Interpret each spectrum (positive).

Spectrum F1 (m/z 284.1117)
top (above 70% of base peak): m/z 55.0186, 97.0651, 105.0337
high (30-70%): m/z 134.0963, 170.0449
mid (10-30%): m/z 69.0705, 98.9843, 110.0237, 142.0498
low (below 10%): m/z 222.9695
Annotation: Tentative composition C13H18NO6+. Confidence 0.73. Retention 520 s.
Peak formulas, by exact mass: m/z 55.0186 C3H3O+; m/z 69.0705 C5H9+; m/z 97.0651 C6H9O+; m/z 105.0337 C7H5O+; m/z 110.0237 C5H4NO2+; m/z 134.0963 C9H12N+; m/z 142.0498 C6H8NO3+; m/z 170.0449 C7H8NO4+

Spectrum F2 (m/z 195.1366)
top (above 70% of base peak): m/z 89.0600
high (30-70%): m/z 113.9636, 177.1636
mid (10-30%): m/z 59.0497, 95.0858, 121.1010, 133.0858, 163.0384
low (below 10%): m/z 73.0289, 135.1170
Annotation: Likely formula C12H18O2 ([M+H]+, ion C12H19O2+). Confidence 0.74. Retention 515 s.
Peak formulas, by exact mass: m/z 59.0497 C3H7O+; m/z 73.0289 C3H5O2+; m/z 95.0858 C7H11+; m/z 121.1010 C9H13+ (C3H6O2 lost); m/z 135.1170 C10H15+ (C2H4O2 lost)

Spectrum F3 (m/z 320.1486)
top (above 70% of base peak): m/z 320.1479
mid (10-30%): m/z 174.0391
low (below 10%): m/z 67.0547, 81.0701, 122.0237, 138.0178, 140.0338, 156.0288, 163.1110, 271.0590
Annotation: Tentative composition C17H22NO5+. Confidence 0.55. Retention 516 s.
Peak formulas, by exact mass: m/z 67.0547 C5H7+; m/z 81.0701 C6H9+; m/z 122.0237 C6H4NO2+; m/z 138.0178 C6H4NO3+; m/z 140.0338 C6H6NO3+; m/z 156.0288 C6H6NO4+; m/z 163.1110 C11H15O+; m/z 174.0391 C6H8NO5+; m/z 320.1479 precursor

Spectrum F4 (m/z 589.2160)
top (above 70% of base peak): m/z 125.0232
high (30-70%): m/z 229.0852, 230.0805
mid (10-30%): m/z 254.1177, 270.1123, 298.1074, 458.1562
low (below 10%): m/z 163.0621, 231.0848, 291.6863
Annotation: Tentative composition C32H33N2O9+. This ion alone may not settle the call. Confidence 0.61. Retention 525 s.
Peak formulas, by exact mass: m/z 125.0232 C6H5O3+; m/z 229.0852 C14H13O3+; m/z 230.0805 C13H12NO3+; m/z 254.1177 C16H16NO2+; m/z 270.1123 C16H16NO3+; m/z 298.1074 C17H16NO4+; m/z 458.1562 C24H26O9+•

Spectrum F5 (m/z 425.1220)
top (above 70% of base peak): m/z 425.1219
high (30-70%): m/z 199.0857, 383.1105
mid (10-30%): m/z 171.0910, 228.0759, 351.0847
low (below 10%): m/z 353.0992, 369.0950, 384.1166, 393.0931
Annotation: Ion formula C23H21O8+; adduct and structure open. This scan alone may not settle the call. Retention 514 s.

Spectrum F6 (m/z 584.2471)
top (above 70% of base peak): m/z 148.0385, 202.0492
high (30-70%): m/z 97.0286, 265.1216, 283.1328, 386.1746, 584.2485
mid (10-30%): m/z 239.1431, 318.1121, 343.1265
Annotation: Tentatively Pyripyropene A, CC(=O)OCC1(C)C(OC(C)=O)CCC2(C)C1CC(OC(C)=O)C1(C)Oc3cc(-c4cccnc4)oc(=O)c3C(O)C21 (C31H37NO10, [M+H]+). Class: Steroids and steroid derivatives. Confidence 0.53. Retention 518 s.
Candidates for C31H37NO10 [M+H]+, with the chance of each: Pyripyropene A, CC(=O)OCC1(C)C(OC(C)=O)CCC2(C)C1CC(OC(C)=O)C1(C)Oc3cc(-c4cccnc4)oc(=O)c3C(O)C21: 0.53; CC(=O)OCC1(C)C(OC(C)=O)CCC2(C)C1CC(OC(C)=O)C1(C)Oc3cc(-c4ccncc4)oc(=O)c3C(O)C21: 0.07; CC(=O)OCC1(C)C(OC(C)=O)CCC2(C)C1CC(OC(C)=O)C1(C)Oc3cc(-c4ccccn4)oc(=O)c3C(O)C21: 0.05; none of these: 0.35
Peak formulas, by exact mass: m/z 97.0286 C5H5O2+; m/z 148.0385 C8H6NO2+; m/z 202.0492 C11H8NO3+; m/z 239.1431 C17H19O+; m/z 265.1216 C18H17O2+; m/z 283.1328 C18H19O3+; m/z 318.1121 C20H16NO3+; m/z 343.1265 C15H21NO8+•; m/z 386.1746 C25H24NO3+; m/z 584.2485 precursor

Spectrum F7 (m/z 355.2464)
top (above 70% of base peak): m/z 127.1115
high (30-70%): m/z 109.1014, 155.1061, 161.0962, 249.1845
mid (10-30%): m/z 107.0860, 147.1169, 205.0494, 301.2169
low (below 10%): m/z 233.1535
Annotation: Tentative composition C20H35O5+. Confidence 0.59. Retention 521 s.
Peak formulas, by exact mass: m/z 107.0860 C8H11+; m/z 109.1014 C8H13+; m/z 127.1115 C8H15O+; m/z 147.1169 C11H15+; m/z 155.1061 C9H15O2+; m/z 161.0962 C11H13O+; m/z 249.1845 C16H25O2+; m/z 301.2169 C20H29O2+ (3 H2O lost)

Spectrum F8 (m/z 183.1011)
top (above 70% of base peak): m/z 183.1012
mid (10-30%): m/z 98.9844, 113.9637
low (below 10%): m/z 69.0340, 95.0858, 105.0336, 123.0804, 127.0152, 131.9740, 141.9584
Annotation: Likely formula C10H14O3 ([M+H]+, ion C10H15O3+). Retention 515 s.

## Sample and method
Organisms in the study include: Bacteria, Fungi
Instrument: Q Exactive Plus
Material: building material coupon swab
Setting: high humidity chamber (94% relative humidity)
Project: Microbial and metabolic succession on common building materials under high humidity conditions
Tags: metabolomics, built environment
